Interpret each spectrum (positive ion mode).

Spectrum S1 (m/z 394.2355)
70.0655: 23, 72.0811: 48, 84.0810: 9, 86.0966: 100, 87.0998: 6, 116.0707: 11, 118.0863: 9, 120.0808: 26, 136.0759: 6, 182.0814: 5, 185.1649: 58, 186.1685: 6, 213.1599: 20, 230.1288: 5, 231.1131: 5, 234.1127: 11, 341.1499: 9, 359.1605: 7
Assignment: Ion C20H32N3O5+, likely [M+H]+ of C20H31N3O5; structure open. Estimated probability 0.97. tR 2.0 min.
Candidates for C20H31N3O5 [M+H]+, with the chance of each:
  0.06 Ile-Val-Tyr, CCC(C)C(N)C(=O)NC(C(=O)NC(Cc1ccc(O)cc1)C(=O)O)C(C)C
  0.05 Val-Ile-Tyr, CCC(C)C(NC(=O)C(N)C(C)C)C(=O)NC(Cc1ccc(O)cc1)C(=O)O
  0.89 not listed
Fragment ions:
  70.0655 C4H8N+
  72.0811 C4H10N+
  84.0810 C5H10N+
  86.0966 C5H12N+
  116.0707 C5H10NO2+
  118.0863 C5H12NO2+
  136.0759 C8H10NO+
  182.0814 C9H12NO3+
  185.1649 C10H21N2O+
  213.1599 C11H21N2O2+
  230.1288 C13H16N3O+
  231.1131 C13H15N2O2+
  234.1127 C13H16NO3+

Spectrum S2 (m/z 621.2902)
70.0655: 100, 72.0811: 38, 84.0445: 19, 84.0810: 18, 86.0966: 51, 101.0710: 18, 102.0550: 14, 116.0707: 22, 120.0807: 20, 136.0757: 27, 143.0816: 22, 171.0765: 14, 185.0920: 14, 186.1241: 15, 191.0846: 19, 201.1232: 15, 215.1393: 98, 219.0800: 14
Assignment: By mass alone: 171.0765 C7H11N2O3+, 143.0816 C6H11N2O2+, 116.0707 C5H10NO2+, 102.0550 C4H8NO2+, 101.0710 C4H9N2O+, 86.0966 C5H12N+, 84.0810 C5H10N+, 84.0445 C4H6NO+, 72.0811 C4H10N+, 70.0655 C4H8N+. No confident formula. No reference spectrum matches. tR 2.0 min.

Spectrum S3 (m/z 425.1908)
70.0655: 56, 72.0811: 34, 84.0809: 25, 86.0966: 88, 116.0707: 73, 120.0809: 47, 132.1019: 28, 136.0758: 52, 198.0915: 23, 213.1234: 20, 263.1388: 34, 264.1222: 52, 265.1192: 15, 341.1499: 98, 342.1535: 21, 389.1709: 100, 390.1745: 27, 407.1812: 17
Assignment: Ion C20H29N2O8+, likely [M+H]+ of C20H28N2O8; structure open. Likely class: Carboxylic acids and derivatives. Estimated probability 0.89. tR 2.0 min.
Candidates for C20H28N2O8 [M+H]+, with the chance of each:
  0.12 O=C(CNC(Cc1ccccc1)C(=O)N1CCCC1C(=O)O)C(O)C(O)C(O)CO (in silico)
  0.04 O=C(O)C1CCCN1C(=O)C(Cc1ccccc1)NCC1(O)OC(CO)C(O)C1O (in silico)
  0.84 not listed
Fragment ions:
  70.0655 C4H8N+
  72.0811 C4H10N+
  84.0809 C5H10N+
  86.0966 C5H12N+
  116.0707 C5H10NO2+
  132.1019 C6H14NO2+
  136.0758 C8H10NO+
  198.0915 C13H12NO+
  213.1234 C10H17N2O3+
  263.1388 C14H19N2O3+
  264.1222 C14H18NO4+
  265.1192 C13H17N2O4+
  341.1499 C19H21N2O4+
  389.1709 C20H25N2O6+
  407.1812 C20H27N2O7+

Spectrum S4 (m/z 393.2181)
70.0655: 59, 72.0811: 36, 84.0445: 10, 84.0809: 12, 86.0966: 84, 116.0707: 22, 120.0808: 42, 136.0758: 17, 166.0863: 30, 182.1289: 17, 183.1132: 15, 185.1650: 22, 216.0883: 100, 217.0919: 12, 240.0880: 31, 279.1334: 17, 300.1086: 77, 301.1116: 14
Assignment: By mass alone: 116.0707 C5H10NO2+, 86.0966 C5H12N+, 84.0809 C5H10N+, 84.0445 C4H6NO+, 72.0811 C4H10N+, 70.0655 C4H8N+. No confident formula. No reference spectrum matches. tR 2.0 min.

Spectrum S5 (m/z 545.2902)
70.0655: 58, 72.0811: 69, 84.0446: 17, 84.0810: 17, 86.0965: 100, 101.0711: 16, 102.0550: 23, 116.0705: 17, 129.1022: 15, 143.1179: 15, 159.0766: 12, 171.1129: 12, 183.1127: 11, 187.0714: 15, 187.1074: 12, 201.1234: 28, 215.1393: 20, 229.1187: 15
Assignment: By mass alone: 159.0766 C6H11N2O3+, 116.0705 C5H10NO2+, 102.0550 C4H8NO2+, 101.0711 C4H9N2O+, 86.0965 C5H12N+, 84.0810 C5H10N+, 84.0446 C4H6NO+, 72.0811 C4H10N+, 70.0655 C4H8N+. Candidate ion formulas, none certain: C22H45N2O13+ (score 0.11, explains 100%). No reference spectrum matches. tR 2.0 min.

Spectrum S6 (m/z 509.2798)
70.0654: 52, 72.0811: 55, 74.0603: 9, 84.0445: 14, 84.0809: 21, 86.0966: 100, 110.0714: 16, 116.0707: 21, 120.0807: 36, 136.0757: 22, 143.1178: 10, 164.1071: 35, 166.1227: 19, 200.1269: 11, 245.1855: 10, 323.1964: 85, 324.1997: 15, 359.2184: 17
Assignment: By mass alone: 116.0707 C5H10NO2+, 86.0966 C5H12N+, 84.0809 C5H10N+, 84.0445 C4H6NO+, 74.0603 C3H8NO+, 72.0811 C4H10N+, 70.0654 C4H8N+. No confident formula. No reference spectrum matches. tR 2.0 min.

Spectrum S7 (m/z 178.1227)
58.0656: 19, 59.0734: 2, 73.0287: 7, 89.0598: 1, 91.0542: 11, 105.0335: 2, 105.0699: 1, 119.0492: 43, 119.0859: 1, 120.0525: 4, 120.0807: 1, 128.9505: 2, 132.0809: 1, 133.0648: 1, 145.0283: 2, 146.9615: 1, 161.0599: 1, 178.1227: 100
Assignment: Tentatively trimethyl(phenacyl)azanium, C[N+](C)(C)CC(=O)c1ccccc1 (C11H16NO, [M]+). Estimated probability 0.55. tR 2.0 min.
Candidates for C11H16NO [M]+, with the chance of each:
  0.55 trimethyl(phenacyl)azanium, C[N+](C)(C)CC(=O)c1ccccc1
  0.45 not listed
Fragment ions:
  58.0656 C3H8N+
  91.0542 C7H7+
  105.0335 C7H5O+
  119.0492 C8H7O+
  178.1227 C11H16NO+ precursor

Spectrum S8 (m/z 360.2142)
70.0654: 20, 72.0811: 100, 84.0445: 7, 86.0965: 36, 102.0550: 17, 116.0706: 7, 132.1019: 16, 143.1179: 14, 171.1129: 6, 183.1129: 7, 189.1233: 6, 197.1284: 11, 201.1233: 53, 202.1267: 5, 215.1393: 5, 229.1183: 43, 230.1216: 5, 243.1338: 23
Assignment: Ion C16H30N3O6+, likely [M+H]+ of C16H29N3O6; structure open. A better scan would help confirm this. Estimated probability 0.74. tR 2.0 min.
Candidates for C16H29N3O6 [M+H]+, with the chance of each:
  0.25 Glu-Ile-Val, CCC(C)C(NC(=O)C(N)CCC(=O)O)C(=O)NC(C(=O)O)C(C)C
  0.06 Glu-Leu-Val, CC(C)CC(NC(=O)C(N)CCC(=O)O)C(=O)NC(C(=O)O)C(C)C
  0.69 not listed
Fragment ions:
  70.0654 C4H8N+
  72.0811 C4H10N+
  84.0445 C4H6NO+
  86.0965 C5H12N+
  102.0550 C4H8NO2+
  116.0706 C5H10NO2+
  132.1019 C6H14NO2+
  143.1179 C7H15N2O+
  171.1129 C8H15N2O2+
  183.1129 C9H15N2O2+
  189.1233 C8H17N2O3+
  197.1284 C10H17N2O2+
  201.1233 C9H17N2O3+
  215.1393 C10H19N2O3+
  229.1183 C10H17N2O4+
  243.1338 C11H19N2O4+

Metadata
Source: Mus musculus
MS platform: QExactive
Preparation in this study: Fecal pellets dried, homogenized, extracted with 50% methanol, resuspended in 50:50 methanol/water. UHPLC Kinetex C18 with water/acetonitrile 0.1% formic acid gradient, Q Exactive, positive mode, data-dependent MS2.
Sample metadata: material: feces; strain: DBA/2J; time: 1 week
Title: Mouse Paroxetine administration
Tags: fecal metabolome, paroxetine, mouse
Repository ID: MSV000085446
